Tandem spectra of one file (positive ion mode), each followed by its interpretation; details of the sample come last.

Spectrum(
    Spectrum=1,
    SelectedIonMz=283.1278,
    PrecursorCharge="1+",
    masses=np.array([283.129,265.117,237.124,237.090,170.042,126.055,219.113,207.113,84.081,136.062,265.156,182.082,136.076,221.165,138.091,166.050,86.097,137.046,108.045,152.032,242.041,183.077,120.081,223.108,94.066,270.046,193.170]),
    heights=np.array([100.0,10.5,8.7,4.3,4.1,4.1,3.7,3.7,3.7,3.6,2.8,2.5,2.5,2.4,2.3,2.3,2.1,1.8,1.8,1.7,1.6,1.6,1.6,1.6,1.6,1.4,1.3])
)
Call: Neutral losses: H2O to 265.117, C2H4O2 to 223.108. By mass alone: 136.076 C8H10NO+, 126.055 C6H8NO2+, 120.081 C8H10N+, 108.045 C6H6NO+, 86.097 C5H12N+, 84.081 C5H10N+. Observed at 0.7 min.

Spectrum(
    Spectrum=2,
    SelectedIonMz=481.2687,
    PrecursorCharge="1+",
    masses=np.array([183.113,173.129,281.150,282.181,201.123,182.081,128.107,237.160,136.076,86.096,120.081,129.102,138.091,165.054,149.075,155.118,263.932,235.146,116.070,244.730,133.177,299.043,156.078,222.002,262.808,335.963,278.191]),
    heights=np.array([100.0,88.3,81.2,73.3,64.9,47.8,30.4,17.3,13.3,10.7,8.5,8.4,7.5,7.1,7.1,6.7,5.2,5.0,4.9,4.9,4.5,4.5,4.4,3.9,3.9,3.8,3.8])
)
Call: By mass alone: 173.129 C8H17N2O2+, 155.118 C8H15N2O+, 136.076 C8H10NO+, 128.107 C7H14NO+, 120.081 C8H10N+, 86.096 C5H12N+. Observed at 2.0 min.

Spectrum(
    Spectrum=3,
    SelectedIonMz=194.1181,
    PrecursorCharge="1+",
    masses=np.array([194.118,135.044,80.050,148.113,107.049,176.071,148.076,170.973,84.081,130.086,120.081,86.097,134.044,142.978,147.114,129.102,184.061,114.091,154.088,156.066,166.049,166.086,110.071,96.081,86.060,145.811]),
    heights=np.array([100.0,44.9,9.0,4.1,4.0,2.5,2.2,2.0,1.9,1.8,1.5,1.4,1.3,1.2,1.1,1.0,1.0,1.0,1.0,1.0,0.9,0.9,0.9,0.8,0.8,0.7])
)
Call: Ion C11H16NO2+, likely [M+H]+ of C11H15NO2; structure open. Observed at 0.7 min.
Peak formulas, by exact mass: 80.050 = C5H6N+; 84.081 = C5H10N+; 107.049 = C7H7O+ (loss of C4H9NO); 135.044 = C8H7O2+ (loss of C3H9N); 148.076 = C9H10NO+ (loss of C2H6O); 148.113 = C10H14N+ (loss of CH2O2); 194.118 = precursor
Structure candidates for C11H15NO2 [M+H]+, most likely first: 2-phenyl-2-(propylamino)acetic acid, CCCNC(C(=O)O)c1ccccc1 13%; 2-phenyl-2-(trimethylazaniumyl)acetate, C[N+](C)(C)C(C(=O)[O-])c1ccccc1 7%; not listed 80%

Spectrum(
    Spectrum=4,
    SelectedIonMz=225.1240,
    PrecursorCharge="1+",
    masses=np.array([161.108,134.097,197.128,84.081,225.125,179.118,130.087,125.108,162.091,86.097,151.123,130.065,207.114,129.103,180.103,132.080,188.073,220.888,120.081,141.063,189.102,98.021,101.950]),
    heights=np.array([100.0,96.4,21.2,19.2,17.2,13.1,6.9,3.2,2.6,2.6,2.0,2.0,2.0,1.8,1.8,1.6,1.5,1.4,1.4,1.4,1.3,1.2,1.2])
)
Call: [M+H]+ of C11H16N2O3; best candidate, uncertain: 2-amino-6-(2-formylpyrrol-1-yl)hexanoic acid, NC(CCCCn1cccc1C=O)C(=O)O. Likely class: Carboxylic acids and derivatives. Observed at 1.4 min.
Peak formulas, by exact mass: 84.081 = C5H10N+; 130.087 = C6H12NO2+ (loss of C5H5NO); 134.097 = C9H12N+ (loss of C2H5NO3); 161.108 = C10H13N2+ (loss of CH2O2 + H2O); 179.118 = C10H15N2O+ (loss of CH2O2); 197.128 = C10H17N2O2+ (loss of CO); 225.125 = precursor
Structure candidates for C11H16N2O3 [M+H]+, most likely first: 2-amino-6-(2-formylpyrrol-1-yl)hexanoic acid, NC(CCCCn1cccc1C=O)C(=O)O 53%; not listed 47%

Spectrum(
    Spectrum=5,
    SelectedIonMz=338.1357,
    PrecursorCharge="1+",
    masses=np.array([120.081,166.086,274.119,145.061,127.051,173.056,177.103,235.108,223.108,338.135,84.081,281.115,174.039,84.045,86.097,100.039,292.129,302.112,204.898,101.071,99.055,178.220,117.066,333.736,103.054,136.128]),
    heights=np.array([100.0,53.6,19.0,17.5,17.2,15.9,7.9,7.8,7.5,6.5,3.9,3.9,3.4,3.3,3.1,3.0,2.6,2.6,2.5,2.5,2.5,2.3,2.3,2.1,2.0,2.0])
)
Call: Tentatively Asp-Gly-Phe, NC(CC(=O)O)C(=O)NCC(=O)NC(Cc1ccccc1)C(=O)O or a related isomer (C15H19N3O6, [M+H]+). Observed at 1.4 min.
Peak formulas, by exact mass: 120.081 = C8H10N+; 127.051 = C5H7N2O2+; 145.061 = C5H9N2O3+; 166.086 = C9H12NO2+; 173.056 = C6H9N2O4+; 177.103 = C10H13N2O+; 223.108 = C11H15N2O3+; 235.108 = C12H15N2O3+; 274.119 = C14H16N3O3+ (loss of CH2O2 + H2O); 338.135 = precursor
Structure candidates for C15H19N3O6 [M+H]+, most likely first: Asp-Gly-Phe, NC(CC(=O)O)C(=O)NCC(=O)NC(Cc1ccccc1)C(=O)O 62%; not listed 38%

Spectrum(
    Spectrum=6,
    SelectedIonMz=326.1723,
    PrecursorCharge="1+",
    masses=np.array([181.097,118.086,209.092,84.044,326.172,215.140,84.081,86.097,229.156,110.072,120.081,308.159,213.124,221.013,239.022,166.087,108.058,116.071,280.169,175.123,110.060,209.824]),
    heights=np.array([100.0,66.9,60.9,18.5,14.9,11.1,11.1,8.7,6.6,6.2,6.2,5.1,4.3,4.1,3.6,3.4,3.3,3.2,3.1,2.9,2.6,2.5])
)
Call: Ion C15H24N3O5+, likely [M+H]+ of C15H23N3O5; structure open. Observed at 1.6 min.
Peak formulas, by exact mass: 84.044 = C4H6NO+; 84.081 = C5H10N+; 86.097 = C5H12N+; 110.072 = C5H8N3+; 118.086 = C5H12NO2+; 120.081 = C8H10N+; 181.097 = C9H13N2O2+; 209.092 = C10H13N2O3+; 213.124 = C10H17N2O3+; 215.140 = C10H19N2O3+; 326.172 = precursor
Structure candidates, most likely first: CC(C)C(NC(=O)C1CCCN1C(=O)C1CCC(=O)N1)C(=O)O as [M+H]+ (in silico) 16%; Glu-Pro-Val, CC(C)C(NC(=O)C1CCCN1C(=O)C(N)CCC(=O)O)C(=O)O as [M+H-H2O]+ 8%; not listed 76%

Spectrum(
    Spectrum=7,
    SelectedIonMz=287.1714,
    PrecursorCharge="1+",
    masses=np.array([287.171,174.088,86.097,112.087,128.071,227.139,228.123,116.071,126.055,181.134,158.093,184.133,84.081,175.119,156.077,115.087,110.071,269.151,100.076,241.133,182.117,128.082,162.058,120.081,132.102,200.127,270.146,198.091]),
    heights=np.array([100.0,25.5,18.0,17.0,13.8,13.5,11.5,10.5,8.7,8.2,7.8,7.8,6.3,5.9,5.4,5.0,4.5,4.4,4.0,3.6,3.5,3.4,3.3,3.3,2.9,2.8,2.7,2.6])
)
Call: Ion formula probably C12H23N4O4+. Likely class: Carboxylic acids and derivatives. This scan alone may not settle the call. Observed at 2.0 min.
Peak formulas, by exact mass: 84.081 = C5H10N+; 86.097 = C5H12N+; 100.076 = C5H10NO+; 110.071 = C5H8N3+; 112.087 = C5H10N3+; 115.087 = C5H11N2O+; 116.071 = C5H10NO2+; 120.081 = C8H10N+; 126.055 = C6H8NO2+; 128.071 = C6H10NO2+; 128.082 = C5H10N3O+; 132.102 = C6H14NO2+; 156.077 = C6H10N3O2+; 158.093 = C6H12N3O2+; 174.088 = C6H12N3O3+; 175.119 = C6H15N4O2+; 181.134 = C10H17N2O+; 182.117 = C10H16NO2+; 184.133 = C10H18NO2+; 227.139 = C11H19N2O3+ (loss of CH4N2O); 228.123 = C11H18NO4+ (loss of CH5N3); 270.146 = C12H20N3O4+ (loss of NH3); 287.171 = precursor

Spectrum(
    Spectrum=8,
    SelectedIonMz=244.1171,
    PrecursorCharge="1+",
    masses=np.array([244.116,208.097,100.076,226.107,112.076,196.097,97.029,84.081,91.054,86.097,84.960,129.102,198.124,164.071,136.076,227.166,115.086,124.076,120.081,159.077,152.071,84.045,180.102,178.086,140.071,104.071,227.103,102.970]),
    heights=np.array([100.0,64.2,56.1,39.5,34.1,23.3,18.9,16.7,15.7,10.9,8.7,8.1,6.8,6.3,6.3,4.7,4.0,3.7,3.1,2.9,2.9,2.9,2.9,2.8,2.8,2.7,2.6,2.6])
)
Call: Neutral losses: H2O to 226.107, 2 H2O to 208.097, C5H8O4 to 112.076. By mass alone: 136.076 C8H10NO+, 124.076 C7H10NO+, 115.086 C5H11N2O+, 112.076 C6H10NO+, 100.076 C5H10NO+, 97.029 C5H5O2+, 91.054 C7H7+, 86.097 C5H12N+, 84.081 C5H10N+. Observed at 0.6 min.

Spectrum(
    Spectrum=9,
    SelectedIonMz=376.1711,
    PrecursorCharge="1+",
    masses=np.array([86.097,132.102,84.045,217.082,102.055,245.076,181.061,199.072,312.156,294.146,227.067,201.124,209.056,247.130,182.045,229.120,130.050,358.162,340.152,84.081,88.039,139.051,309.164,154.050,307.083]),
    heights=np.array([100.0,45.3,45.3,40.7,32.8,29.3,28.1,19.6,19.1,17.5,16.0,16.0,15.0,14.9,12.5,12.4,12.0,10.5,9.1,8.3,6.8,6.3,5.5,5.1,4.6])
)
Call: Tentatively Glu-Asp-Ile, CCC(C)C(NC(=O)C(CC(=O)O)NC(=O)C(N)CCC(=O)O)C(=O)O or a related isomer (C15H25N3O8, [M+H]+). Likely class: Polypeptides. Observed at 1.1 min.
Peak formulas, by exact mass: 84.045 = C4H6NO+; 84.081 = C5H10N+; 86.097 = C5H12N+; 88.039 = C3H6NO2+; 102.055 = C4H8NO2+; 130.050 = C5H8NO3+; 132.102 = C6H14NO2+; 139.051 = C6H7N2O2+; 154.050 = C7H8NO3+; 181.061 = C8H9N2O3+; 182.045 = C8H8NO4+; 199.072 = C8H11N2O4+; 201.124 = C9H17N2O3+; 217.082 = C8H13N2O5+; 227.067 = C9H11N2O5+; 229.120 = C10H17N2O4+; 245.076 = C9H13N2O6+; 247.130 = C10H19N2O5+; 294.146 = C14H20N3O4+ (loss of CH6O4); 312.156 = C14H22N3O5+ (loss of CH2O2 + H2O); 340.152 = C15H22N3O6+ (loss of 2 H2O); 358.162 = C15H24N3O7+ (loss of H2O)
Structure candidates for C15H25N3O8 [M+H]+, most likely first: Glu-Asp-Ile, CCC(C)C(NC(=O)C(CC(=O)O)NC(=O)C(N)CCC(=O)O)C(=O)O 28%; Glu-Asp-Leu, CC(C)CC(NC(=O)C(CC(=O)O)NC(=O)C(N)CCC(=O)O)C(=O)O 5%; not listed 67%

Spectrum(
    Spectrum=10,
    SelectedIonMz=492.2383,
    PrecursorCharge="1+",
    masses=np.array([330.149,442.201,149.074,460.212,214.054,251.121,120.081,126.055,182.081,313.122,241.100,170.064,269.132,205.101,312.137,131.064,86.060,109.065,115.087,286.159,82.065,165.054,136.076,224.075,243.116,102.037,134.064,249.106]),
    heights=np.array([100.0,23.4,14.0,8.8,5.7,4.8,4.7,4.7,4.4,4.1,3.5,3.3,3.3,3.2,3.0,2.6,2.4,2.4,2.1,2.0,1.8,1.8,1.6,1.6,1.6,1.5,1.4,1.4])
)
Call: Tentative formulas, best first: C21H38N3O8S+ 0.13. Observed at 0.7 min.

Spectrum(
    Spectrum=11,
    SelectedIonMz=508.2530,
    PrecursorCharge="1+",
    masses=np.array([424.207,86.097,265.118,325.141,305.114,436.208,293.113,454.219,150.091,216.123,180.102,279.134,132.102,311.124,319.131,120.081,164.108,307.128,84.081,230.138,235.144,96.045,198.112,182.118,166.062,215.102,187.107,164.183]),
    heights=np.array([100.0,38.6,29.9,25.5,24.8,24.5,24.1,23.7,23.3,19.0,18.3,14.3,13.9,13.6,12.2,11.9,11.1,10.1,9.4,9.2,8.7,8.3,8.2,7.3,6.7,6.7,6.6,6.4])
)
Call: By mass alone: 164.108 C10H14NO+, 150.091 C9H12NO+, 132.102 C6H14NO2+, 120.081 C8H10N+, 96.045 C5H6NO+, 86.097 C5H12N+, 84.081 C5H10N+. Observed at 1.9 min.

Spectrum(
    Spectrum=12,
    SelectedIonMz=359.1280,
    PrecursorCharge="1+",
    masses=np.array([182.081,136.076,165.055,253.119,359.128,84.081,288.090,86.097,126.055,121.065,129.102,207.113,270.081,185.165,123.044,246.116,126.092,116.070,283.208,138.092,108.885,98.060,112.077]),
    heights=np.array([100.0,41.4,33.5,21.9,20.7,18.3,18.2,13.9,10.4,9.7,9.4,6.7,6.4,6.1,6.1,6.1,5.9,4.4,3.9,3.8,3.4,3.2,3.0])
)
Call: Ion formula probably C15H23N2O6S+. Another ion of the same compound would help confirm this. Observed at 1.1 min.
Peak formulas, by exact mass: 84.081 = C5H10N+; 86.097 = C5H12N+; 116.070 = C5H10NO2+; 121.065 = C8H9O+; 123.044 = C7H7O2+; 126.055 = C6H8NO2+; 126.092 = C7H12NO+; 129.102 = C6H13N2O+; 136.076 = C8H10NO+; 165.055 = C9H9O3+; 182.081 = C9H12NO3+; 207.113 = C11H15N2O2+; 246.116 = C11H20NO3S+; 253.119 = C12H17N2O4+; 270.081 = C12H16NO4S+ (loss of C3H7NO2); 288.090 = C12H18NO5S+ (loss of C3H5NO); 359.128 = precursor

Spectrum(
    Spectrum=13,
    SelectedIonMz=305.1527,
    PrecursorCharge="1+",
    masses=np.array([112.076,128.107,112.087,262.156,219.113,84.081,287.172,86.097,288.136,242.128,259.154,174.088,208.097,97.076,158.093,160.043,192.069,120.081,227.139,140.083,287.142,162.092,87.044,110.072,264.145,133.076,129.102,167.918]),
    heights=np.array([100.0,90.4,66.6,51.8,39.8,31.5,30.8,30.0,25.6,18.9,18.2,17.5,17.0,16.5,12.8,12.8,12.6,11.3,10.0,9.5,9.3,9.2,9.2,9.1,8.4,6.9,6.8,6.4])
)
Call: By mass alone: 133.076 C8H9N2+, 128.107 C7H14NO+, 120.081 C8H10N+, 112.087 C5H10N3+, 112.076 C6H10NO+, 110.072 C5H8N3+, 97.076 C5H9N2+, 87.044 C4H7O2+, 86.097 C5H12N+, 84.081 C5H10N+. Observed at 2.0 min.

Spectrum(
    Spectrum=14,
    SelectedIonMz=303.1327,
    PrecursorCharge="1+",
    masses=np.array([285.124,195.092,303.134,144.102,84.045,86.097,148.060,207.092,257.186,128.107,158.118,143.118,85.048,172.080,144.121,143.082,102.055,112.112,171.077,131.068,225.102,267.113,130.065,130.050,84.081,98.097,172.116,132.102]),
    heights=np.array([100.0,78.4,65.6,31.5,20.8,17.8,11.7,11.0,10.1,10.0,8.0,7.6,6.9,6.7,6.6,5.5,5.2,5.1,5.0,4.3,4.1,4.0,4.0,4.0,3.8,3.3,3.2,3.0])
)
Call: By mass alone: 158.118 C8H16NO2+, 144.102 C7H14NO2+, 143.082 C6H11N2O2+, 128.107 C7H14NO+, 112.112 C7H14N+, 102.055 C4H8NO2+, 86.097 C5H12N+, 84.045 C4H6NO+. Observed at 1.8 min.

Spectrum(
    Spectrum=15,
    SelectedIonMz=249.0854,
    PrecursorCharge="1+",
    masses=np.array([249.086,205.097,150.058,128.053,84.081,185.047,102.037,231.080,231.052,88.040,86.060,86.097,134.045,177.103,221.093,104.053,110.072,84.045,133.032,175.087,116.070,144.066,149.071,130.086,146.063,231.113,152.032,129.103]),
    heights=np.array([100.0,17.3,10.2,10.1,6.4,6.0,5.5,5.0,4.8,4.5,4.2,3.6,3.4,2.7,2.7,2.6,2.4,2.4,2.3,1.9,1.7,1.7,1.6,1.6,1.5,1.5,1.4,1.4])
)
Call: Composition C10H14N2NaO4+; not identified further. Another ion of the same compound would help confirm this. Observed at 0.6 min.

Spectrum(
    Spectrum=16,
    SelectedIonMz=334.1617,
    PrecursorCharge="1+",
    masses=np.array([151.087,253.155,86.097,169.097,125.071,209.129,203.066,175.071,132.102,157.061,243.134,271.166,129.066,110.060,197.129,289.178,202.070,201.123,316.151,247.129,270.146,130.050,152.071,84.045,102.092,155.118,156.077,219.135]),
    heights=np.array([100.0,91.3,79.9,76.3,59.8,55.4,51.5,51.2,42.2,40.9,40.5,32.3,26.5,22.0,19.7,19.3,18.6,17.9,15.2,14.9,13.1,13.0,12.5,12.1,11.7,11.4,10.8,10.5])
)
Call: Tentatively Leu-Asp-Ser, CC(C)CC(N)C(=O)NC(CC(=O)O)C(=O)NC(CO)C(=O)O or a related isomer (C13H23N3O7, [M+H]+). Observed at 0.8 min.
Peak formulas, by exact mass: 84.045 = C4H6NO+; 86.097 = C5H12N+; 102.092 = C5H12NO+; 110.060 = C6H8NO+; 125.071 = C6H9N2O+; 129.066 = C5H9N2O2+; 130.050 = C5H8NO3+; 132.102 = C6H14NO2+; 151.087 = C8H11N2O+; 152.071 = C8H10NO2+; 155.118 = C8H15N2O+; 156.077 = C6H10N3O2+; 157.061 = C6H9N2O3+; 169.097 = C8H13N2O2+; 175.071 = C6H11N2O4+; 197.129 = C10H17N2O2+; 201.123 = C9H17N2O3+; 203.066 = C7H11N2O5+; 209.129 = C11H17N2O2+; 219.135 = C9H19N2O4+; 243.134 = C11H19N2O4+ (loss of C2H5NO3); 247.129 = C10H19N2O5+ (loss of C3H5NO2); 270.146 = C12H20N3O4+ (loss of CH2O2 + H2O); 316.151 = C13H22N3O6+ (loss of H2O)

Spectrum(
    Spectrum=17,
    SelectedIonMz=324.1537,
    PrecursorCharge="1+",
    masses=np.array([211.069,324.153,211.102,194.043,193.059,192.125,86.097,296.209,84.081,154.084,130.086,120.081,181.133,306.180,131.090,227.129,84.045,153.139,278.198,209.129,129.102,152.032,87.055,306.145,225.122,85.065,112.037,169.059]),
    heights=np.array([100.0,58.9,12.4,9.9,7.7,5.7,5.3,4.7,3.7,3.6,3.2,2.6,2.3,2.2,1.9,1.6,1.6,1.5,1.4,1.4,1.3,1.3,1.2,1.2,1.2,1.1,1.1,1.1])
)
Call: Ion C13H23N3NaO5+, likely [M+Na]+ of C13H23N3O5; structure open. Likely class: Carboxylic acids and derivatives. Observed at 1.8 min.
Peak formulas, by exact mass: 86.097 = C5H12N+; 193.059 = C7H10N2NaO3+; 194.043 = C7H9NNaO4+; 211.069 = C7H12N2NaO4+; 324.153 = precursor

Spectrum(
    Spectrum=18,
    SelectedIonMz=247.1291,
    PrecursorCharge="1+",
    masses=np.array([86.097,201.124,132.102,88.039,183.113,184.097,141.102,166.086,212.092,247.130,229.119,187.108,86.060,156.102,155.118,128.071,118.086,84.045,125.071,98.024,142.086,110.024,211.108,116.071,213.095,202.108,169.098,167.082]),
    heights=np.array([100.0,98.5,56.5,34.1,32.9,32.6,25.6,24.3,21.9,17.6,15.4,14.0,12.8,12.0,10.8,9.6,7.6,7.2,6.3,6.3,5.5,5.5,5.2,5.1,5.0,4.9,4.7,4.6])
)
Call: Ion C10H19N2O5+, likely [M+H]+ of C10H18N2O5; structure open. Likely class: Carboxylic acids and derivatives. Observed at 0.6 min.
Peak formulas, by exact mass: 84.045 = C4H6NO+; 86.060 = C4H8NO+; 86.097 = C5H12N+; 88.039 = C3H6NO2+; 98.024 = C4H4NO2+; 110.024 = C5H4NO2+; 116.071 = C5H10NO2+; 118.086 = C5H12NO2+; 125.071 = C6H9N2O+; 128.071 = C6H10NO2+; 132.102 = C6H14NO2+; 141.102 = C7H13N2O+; 142.086 = C7H12NO2+; 155.118 = C8H15N2O+ (loss of C2H4O4); 156.102 = C8H14NO2+ (loss of C2H5NO3); 166.086 = C9H12NO2+ (loss of CH7NO3); 167.082 = C8H11N2O2+ (loss of C2H8O3); 169.098 = C8H13N2O2+ (loss of C2H6O3); 183.113 = C9H15N2O2+ (loss of CH2O2 + H2O); 184.097 = C9H14NO3+ (loss of CH5NO2); 187.108 = C8H15N2O3+ (loss of C2H4O2); 201.124 = C9H17N2O3+ (loss of CH2O2); 202.108 = C9H16NO4+ (loss of CH3NO); 211.108 = C10H15N2O3+ (loss of 2 H2O); 212.092 = C10H14NO4+ (loss of H2O + NH3); 229.119 = C10H17N2O4+ (loss of H2O); 247.130 = precursor
Structure candidates for C10H18N2O5 [M+H]+, most likely first: aspartylleucine, CC(C)CC(NC(=O)C(N)CC(=O)O)C(=O)O 30%; Asp-Ile, CCC(C)C(NC(=O)C(N)CC(=O)O)C(=O)O 23%; not listed 47%

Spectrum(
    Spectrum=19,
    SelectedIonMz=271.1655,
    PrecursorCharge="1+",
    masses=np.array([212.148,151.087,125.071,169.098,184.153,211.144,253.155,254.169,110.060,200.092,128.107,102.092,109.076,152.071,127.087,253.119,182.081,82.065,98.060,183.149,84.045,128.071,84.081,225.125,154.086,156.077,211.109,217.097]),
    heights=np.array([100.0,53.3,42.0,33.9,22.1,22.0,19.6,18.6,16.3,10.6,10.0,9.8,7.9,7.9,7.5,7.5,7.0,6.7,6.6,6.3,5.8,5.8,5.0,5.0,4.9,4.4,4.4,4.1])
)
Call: Composition C13H23N2O4+; not identified further. Observed at 0.8 min.
Peak formulas, by exact mass: 82.065 = C5H8N+; 84.045 = C4H6NO+; 84.081 = C5H10N+; 98.060 = C5H8NO+; 102.092 = C5H12NO+; 109.076 = C6H9N2+; 110.060 = C6H8NO+; 125.071 = C6H9N2O+; 127.087 = C6H11N2O+; 128.071 = C6H10NO2+; 128.107 = C7H14NO+; 151.087 = C8H11N2O+; 152.071 = C8H10NO2+; 154.086 = C8H12NO2+; 169.098 = C8H13N2O2+; 182.081 = C9H12NO3+ (loss of C4H11NO); 183.149 = C10H19N2O+ (loss of C3H4O3); 200.092 = C9H14NO4+ (loss of C4H9N); 211.109 = C10H15N2O3+ (loss of C3H8O); 211.144 = C11H19N2O2+ (loss of C2H4O2); 253.155 = C13H21N2O3+ (loss of H2O)

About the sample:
Organism or sample type: Bacillus subtilis
Instrument: Q Exactive
Study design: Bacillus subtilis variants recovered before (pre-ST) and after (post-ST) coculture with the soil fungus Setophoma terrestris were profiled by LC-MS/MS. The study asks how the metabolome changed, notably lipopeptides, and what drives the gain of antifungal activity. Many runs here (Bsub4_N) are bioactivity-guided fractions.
Title: Bacillus-Fungus interaction IV
Keywords: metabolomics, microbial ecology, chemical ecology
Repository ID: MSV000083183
